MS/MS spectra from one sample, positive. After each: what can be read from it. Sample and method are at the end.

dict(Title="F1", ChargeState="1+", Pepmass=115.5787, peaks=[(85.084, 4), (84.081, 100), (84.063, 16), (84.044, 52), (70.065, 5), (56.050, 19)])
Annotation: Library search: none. Formula: undetermined. It comes off at 951 s.

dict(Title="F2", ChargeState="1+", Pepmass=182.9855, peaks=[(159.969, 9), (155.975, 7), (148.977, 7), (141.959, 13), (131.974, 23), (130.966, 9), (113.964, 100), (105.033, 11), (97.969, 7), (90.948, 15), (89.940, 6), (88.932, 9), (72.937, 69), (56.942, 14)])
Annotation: Likely inorganic or metal-containing ion. It comes off at 973 s.

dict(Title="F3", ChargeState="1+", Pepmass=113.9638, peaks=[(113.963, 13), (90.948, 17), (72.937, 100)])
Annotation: Probably not a sample metabolite as such: iron adduct ion, FeC2H4NO+. This scan alone may not settle the call. It comes off at 957 s.

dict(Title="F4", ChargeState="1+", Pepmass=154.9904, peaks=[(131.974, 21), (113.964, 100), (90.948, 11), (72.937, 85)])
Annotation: Likely inorganic or metal-containing ion. It comes off at 954 s.

dict(Title="F5", ChargeState="1+", Pepmass=171.1494, peaks=[(171.149, 66, "C9H19N2O+ precursor"), (148.978, 6), (92.049, 5, "C6H6N+ (C3H13NO lost)"), (89.071, 100, "C3H9N2O+ (C6H10 lost)"), (88.952, 4), (83.086, 26, "C6H11+ (C3H8N2O lost)"), (72.044, 88, "C3H6NO+ (C6H13N lost)"), (55.054, 9, "C4H7+")])
Annotation: C9H19N2O+; most likely C9H18N2O as [M+H]+. No structure assigned. It comes off at 977 s.
Ranked candidates for C9H18N2O [M+H]+: 0.28 3-Cyclohexyl-1,1-dimethylurea, CN(C)C(=O)NC1CCCCC1; 0.72 not listed

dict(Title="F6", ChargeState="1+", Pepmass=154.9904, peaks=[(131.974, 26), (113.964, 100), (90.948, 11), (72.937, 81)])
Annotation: Likely inorganic or metal-containing ion. It comes off at 944 s.

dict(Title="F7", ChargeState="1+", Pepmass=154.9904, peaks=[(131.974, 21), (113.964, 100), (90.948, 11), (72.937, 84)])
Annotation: Likely inorganic or metal-containing ion. It comes off at 985 s.

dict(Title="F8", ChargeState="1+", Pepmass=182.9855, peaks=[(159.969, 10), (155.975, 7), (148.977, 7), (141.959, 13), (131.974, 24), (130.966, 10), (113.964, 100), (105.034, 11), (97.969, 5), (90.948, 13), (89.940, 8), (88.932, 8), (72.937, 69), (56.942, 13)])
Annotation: Likely inorganic or metal-containing ion. It comes off at 994 s.

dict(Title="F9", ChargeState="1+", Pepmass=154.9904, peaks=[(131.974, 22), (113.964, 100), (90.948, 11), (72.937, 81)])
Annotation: Likely inorganic or metal-containing ion. It comes off at 975 s.

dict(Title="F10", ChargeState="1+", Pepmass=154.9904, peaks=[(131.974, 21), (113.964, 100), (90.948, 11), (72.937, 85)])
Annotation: Likely inorganic or metal-containing ion. It comes off at 996 s.

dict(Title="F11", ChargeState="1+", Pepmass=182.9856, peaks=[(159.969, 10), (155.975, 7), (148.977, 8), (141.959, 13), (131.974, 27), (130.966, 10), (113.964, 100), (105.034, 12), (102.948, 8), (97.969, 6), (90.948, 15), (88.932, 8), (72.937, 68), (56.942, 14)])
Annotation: Likely inorganic or metal-containing ion. It comes off at 952 s.

dict(Title="F12", ChargeState="1+", Pepmass=171.1495, peaks=[(171.149, 62, "C9H19N2O+ precursor"), (148.977, 7), (130.966, 4), (93.057, 4), (89.071, 100, "C3H9N2O+ (C6H10 lost)"), (88.953, 4), (83.086, 24, "C6H11+ (C3H8N2O lost)"), (72.937, 3), (72.044, 93, "C3H6NO+ (C6H13N lost)"), (55.055, 9, "C4H7+")])
Annotation: C9H19N2O+; most likely C9H18N2O as [M+H]+. No structure assigned. It comes off at 997 s.
Ranked candidates for C9H18N2O [M+H]+: 0.28 3-Cyclohexyl-1,1-dimethylurea, CN(C)C(=O)NC1CCCCC1; 0.72 not listed

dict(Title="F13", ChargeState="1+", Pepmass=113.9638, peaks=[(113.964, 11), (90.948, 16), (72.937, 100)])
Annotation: Likely inorganic or metal-containing ion. It comes off at 988 s.

dict(Title="F14", ChargeState="1+", Pepmass=171.1496, peaks=[(171.149, 66, "C9H19N2O+ precursor"), (148.978, 7), (93.057, 3), (92.050, 4, "C6H6N+ (C3H13NO lost)"), (89.071, 100, "C3H9N2O+ (C6H10 lost)"), (88.953, 4), (83.086, 25, "C6H11+ (C3H8N2O lost)"), (72.044, 90, "C3H6NO+ (C6H13N lost)"), (55.055, 9, "C4H7+")])
Annotation: C9H19N2O+; most likely C9H18N2O as [M+H]+. No structure assigned. It comes off at 956 s.
Ranked candidates for C9H18N2O [M+H]+: 0.28 3-Cyclohexyl-1,1-dimethylurea, CN(C)C(=O)NC1CCCCC1; 0.72 not listed

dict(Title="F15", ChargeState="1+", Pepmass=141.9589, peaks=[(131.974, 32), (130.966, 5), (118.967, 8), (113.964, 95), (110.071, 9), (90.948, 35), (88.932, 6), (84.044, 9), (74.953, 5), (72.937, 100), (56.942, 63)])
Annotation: Likely inorganic or metal-containing ion. It comes off at 984 s.

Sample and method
Source: Mus musculus
Study design: Study of how hypoxia-inducible factor 1 mediated protection against oxygen-induced retinopathy in newborn mice involves serine and 1-carbon metabolism. Untargeted metabolite profiling compares mice given a hypoxia mimetic with controls, in plasma and retina.
Preparation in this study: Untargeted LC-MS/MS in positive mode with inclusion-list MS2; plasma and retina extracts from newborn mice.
Method: positive mode LC-MS/MS
Dataset: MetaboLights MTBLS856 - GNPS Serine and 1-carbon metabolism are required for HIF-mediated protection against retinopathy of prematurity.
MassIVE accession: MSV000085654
